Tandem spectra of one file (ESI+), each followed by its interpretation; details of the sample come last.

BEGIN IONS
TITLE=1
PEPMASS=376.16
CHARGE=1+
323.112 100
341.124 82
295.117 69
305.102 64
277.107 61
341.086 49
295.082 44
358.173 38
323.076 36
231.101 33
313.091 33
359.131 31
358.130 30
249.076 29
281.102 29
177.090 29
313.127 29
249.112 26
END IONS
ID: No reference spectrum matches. Formula: undetermined. RT 182 s.

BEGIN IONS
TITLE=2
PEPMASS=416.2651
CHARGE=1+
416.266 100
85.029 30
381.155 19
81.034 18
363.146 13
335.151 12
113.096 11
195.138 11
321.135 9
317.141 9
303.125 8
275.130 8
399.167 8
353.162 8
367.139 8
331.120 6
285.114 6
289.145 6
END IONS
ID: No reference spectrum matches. Formula: undetermined. Small ions: 113.096 C7H13O+, 85.029 C4H5O2+, 81.034 C5H5O+. RT 320 s.

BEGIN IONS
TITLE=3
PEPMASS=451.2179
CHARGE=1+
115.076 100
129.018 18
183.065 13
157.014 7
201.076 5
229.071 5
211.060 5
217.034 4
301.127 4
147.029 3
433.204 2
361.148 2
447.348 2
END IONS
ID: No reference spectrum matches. Formula: undetermined. Small ions: 157.014 C6H5O5+, 115.076 C6H11O2+. RT 329 s.

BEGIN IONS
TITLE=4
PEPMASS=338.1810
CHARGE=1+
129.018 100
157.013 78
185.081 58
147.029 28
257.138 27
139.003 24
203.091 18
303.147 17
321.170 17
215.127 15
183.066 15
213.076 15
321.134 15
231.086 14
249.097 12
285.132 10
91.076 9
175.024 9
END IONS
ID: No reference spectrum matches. Formula: undetermined. Small ions: 91.076 C4H11O2+. RT 360 s.

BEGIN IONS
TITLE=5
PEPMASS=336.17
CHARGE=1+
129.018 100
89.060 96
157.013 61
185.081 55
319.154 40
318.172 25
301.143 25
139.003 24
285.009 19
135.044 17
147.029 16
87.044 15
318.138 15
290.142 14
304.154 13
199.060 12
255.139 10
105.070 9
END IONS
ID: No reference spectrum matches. Formula: undetermined. Small ions: 105.070 C8H9+, 89.060 C4H9O2+, 87.044 C4H7O2+. RT 366 s.

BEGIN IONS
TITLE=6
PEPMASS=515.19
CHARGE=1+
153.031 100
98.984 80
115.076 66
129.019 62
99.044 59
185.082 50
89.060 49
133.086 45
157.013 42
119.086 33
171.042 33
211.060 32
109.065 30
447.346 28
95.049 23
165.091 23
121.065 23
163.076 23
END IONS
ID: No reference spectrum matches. Formula: undetermined. Small ions: 129.019 C5H5O4+, 121.065 C8H9O+, 119.086 C9H11+, 115.076 C6H11O2+, 109.065 C7H9O+, 99.044 C5H7O2+, 95.049 C6H7O+, 89.060 C4H9O2+. RT 378 s.

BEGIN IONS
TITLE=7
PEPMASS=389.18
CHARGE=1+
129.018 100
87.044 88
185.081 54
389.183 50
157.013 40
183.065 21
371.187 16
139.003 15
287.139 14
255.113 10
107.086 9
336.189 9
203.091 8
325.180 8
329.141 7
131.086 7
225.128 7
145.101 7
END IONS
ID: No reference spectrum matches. Formula: undetermined. Small ions: 157.013 C6H5O5+, 145.101 C11H13+, 131.086 C10H11+, 107.086 C8H11+, 87.044 C4H7O2+. RT 394 s.

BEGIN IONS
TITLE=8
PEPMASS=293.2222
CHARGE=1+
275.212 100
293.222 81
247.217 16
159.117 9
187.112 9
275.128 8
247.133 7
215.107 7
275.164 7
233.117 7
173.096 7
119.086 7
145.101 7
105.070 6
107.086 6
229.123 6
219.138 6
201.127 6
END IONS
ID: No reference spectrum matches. Formula: undetermined. Small ions: 159.117 C12H15+, 145.101 C11H13+, 119.086 C9H11+, 107.086 C8H11+, 105.070 C8H9+. RT 397 s.

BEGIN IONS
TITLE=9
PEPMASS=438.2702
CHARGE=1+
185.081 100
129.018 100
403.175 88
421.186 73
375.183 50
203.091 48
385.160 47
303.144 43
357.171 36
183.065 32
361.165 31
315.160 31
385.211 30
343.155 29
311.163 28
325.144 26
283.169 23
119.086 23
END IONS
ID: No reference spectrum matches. Formula: undetermined. Small ions: 129.018 C5H5O4+, 119.086 C9H11+. RT 400 s.

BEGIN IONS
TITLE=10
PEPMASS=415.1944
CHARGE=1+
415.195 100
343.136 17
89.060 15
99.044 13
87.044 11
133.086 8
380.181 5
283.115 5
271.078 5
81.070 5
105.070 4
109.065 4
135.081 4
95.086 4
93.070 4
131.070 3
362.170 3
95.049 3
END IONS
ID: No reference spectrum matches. Formula: undetermined. Small ions: 135.081 C9H11O+, 133.086 C6H13O3+, 131.070 C6H11O3+, 109.065 C7H9O+, 105.070 C8H9+, 99.044 C5H7O2+, 95.086 C7H11+, 95.049 C6H7O+, 93.070 C7H9+, 89.060 C4H9O2+, 87.044 C4H7O2+, 81.070 C6H9+. RT 401 s.

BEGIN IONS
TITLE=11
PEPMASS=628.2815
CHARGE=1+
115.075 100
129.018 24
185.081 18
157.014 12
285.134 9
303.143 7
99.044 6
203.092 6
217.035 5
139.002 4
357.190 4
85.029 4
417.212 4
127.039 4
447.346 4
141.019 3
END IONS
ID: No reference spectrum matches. Formula: undetermined. Small ions: 157.014 C6H5O5+, 115.075 C6H11O2+, 99.044 C5H7O2+. RT 403 s.

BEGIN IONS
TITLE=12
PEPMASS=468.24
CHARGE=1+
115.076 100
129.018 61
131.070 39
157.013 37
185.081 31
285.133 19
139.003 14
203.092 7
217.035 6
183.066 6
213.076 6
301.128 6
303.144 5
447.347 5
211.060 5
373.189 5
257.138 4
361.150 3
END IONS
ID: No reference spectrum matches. Formula: undetermined. Small ions: 131.070 C6H11O3+, 115.076 C6H11O2+. RT 403 s.

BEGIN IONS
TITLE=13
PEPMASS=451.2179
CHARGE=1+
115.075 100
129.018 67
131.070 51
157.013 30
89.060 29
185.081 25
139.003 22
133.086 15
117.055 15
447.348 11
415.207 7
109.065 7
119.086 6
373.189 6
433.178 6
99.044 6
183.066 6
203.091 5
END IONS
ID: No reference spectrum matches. Formula: undetermined. Small ions: 157.013 C6H5O5+, 133.086 C6H13O3+, 131.070 C6H11O3+, 119.086 C9H11+, 117.055 C5H9O3+, 115.075 C6H11O2+, 109.065 C7H9O+, 99.044 C5H7O2+, 89.060 C4H9O2+. RT 406 s.

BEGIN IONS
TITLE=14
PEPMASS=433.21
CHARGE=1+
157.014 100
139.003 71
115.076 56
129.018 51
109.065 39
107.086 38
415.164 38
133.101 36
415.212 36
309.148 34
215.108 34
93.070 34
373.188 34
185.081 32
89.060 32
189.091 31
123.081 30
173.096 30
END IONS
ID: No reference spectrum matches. Formula: undetermined. Small ions: 157.014 C6H5O5+, 133.101 C10H13+, 123.081 C8H11O+, 115.076 C6H11O2+, 109.065 C7H9O+, 107.086 C8H11+, 93.070 C7H9+, 89.060 C4H9O2+. RT 408 s.

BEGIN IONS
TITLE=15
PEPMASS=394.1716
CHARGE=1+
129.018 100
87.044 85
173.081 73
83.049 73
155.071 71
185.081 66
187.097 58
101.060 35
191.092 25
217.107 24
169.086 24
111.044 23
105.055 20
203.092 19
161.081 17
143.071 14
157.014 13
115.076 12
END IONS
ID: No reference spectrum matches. Formula: undetermined. Small ions: 157.014 C6H5O5+, 155.071 C8H11O3+, 143.071 C7H11O3+, 129.018 C5H5O4+, 115.076 C6H11O2+, 111.044 C6H7O2+, 105.055 C4H9O3+, 101.060 C5H9O2+, 87.044 C4H7O2+, 83.049 C5H7O+. RT 415 s.

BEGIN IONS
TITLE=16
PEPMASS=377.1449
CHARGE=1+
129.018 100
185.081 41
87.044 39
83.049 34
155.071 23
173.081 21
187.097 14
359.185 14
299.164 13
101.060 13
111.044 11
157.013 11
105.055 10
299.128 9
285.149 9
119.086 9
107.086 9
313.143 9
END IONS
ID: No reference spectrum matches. Formula: undetermined. Small ions: 155.071 C8H11O3+, 119.086 C9H11+, 111.044 C6H7O2+, 107.086 C8H11+, 105.055 C4H9O3+, 101.060 C5H9O2+, 87.044 C4H7O2+, 83.049 C5H7O+. RT 415 s.

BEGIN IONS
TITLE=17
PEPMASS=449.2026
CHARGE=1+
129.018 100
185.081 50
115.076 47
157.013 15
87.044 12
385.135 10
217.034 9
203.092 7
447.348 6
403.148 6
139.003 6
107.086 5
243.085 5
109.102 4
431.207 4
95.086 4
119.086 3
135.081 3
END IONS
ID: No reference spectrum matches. Formula: undetermined. Small ions: 157.013 C6H5O5+, 115.076 C6H11O2+, 107.086 C8H11+, 87.044 C4H7O2+. RT 459 s.

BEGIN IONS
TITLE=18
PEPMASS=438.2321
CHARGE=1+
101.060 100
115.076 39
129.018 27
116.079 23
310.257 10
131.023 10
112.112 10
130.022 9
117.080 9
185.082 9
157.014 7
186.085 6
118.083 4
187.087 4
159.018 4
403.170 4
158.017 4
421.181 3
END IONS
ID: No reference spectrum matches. Formula: undetermined. Small ions: 157.014 C6H5O5+, 115.076 C6H11O2+, 112.112 C7H14N+, 101.060 C5H9O2+. RT 465 s.

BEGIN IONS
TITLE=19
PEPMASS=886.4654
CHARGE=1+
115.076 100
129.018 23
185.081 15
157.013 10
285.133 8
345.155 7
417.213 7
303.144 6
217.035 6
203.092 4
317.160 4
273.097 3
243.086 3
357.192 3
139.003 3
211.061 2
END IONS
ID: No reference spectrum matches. Formula: undetermined. Small ions: 157.013 C6H5O5+, 115.076 C6H11O2+. RT 465 s.

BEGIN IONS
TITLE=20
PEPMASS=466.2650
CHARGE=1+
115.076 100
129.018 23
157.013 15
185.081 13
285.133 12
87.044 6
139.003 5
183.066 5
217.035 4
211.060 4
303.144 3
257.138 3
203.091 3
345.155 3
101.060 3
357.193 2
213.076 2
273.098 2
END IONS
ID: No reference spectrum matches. Formula: undetermined. Small ions: 157.013 C6H5O5+, 115.076 C6H11O2+, 87.044 C4H7O2+. RT 474 s.

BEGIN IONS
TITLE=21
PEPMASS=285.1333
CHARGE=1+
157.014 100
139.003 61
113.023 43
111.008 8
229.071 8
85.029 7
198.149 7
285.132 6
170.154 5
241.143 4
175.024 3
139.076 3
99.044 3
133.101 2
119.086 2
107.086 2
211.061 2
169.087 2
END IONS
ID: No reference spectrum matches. Formula: undetermined. Small ions: 157.014 C6H5O5+, 113.023 C5H5O3+, 111.008 C5H3O3+, 85.029 C4H5O2+. RT 488 s.

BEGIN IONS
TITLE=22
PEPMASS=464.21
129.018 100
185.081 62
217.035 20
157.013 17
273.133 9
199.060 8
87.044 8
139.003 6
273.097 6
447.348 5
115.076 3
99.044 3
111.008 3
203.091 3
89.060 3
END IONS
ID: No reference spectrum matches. Formula: undetermined. Small ions: 157.013 C6H5O5+, 87.044 C4H7O2+. RT 491 s.

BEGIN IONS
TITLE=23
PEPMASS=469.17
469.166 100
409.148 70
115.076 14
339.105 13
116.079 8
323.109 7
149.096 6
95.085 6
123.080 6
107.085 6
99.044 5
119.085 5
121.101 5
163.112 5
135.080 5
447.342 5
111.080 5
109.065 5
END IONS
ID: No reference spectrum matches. Formula: undetermined. Small ions: 163.112 C11H15O+, 121.101 C9H13+, 119.085 C9H11+, 115.076 C6H11O2+, 109.065 C7H9O+, 107.085 C8H11+, 95.085 C7H11+. RT 491 s.

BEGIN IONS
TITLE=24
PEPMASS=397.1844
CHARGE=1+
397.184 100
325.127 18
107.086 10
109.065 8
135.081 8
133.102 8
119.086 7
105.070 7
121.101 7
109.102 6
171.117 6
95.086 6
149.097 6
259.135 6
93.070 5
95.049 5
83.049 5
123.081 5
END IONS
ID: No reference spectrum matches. Formula: undetermined. Small ions: 171.117 C13H15+, 149.097 C10H13O+, 135.081 C9H11O+, 133.102 C10H13+, 123.081 C8H11O+, 121.101 C9H13+, 119.086 C9H11+, 109.102 C8H13+, 109.065 C7H9O+, 107.086 C8H11+, 105.070 C8H9+, 95.086 C7H11+, 95.049 C6H7O+, 93.070 C7H9+, 83.049 C5H7O+. RT 492 s.

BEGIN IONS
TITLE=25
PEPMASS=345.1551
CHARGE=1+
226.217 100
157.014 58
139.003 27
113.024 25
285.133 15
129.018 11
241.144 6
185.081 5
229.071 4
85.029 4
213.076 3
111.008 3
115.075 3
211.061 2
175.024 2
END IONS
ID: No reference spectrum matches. Formula: undetermined. Small ions: 157.014 C6H5O5+, 113.024 C5H5O3+. RT 499 s.

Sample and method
Source given for the study: environmental samples
Acquired on: Q Exactive
Preparation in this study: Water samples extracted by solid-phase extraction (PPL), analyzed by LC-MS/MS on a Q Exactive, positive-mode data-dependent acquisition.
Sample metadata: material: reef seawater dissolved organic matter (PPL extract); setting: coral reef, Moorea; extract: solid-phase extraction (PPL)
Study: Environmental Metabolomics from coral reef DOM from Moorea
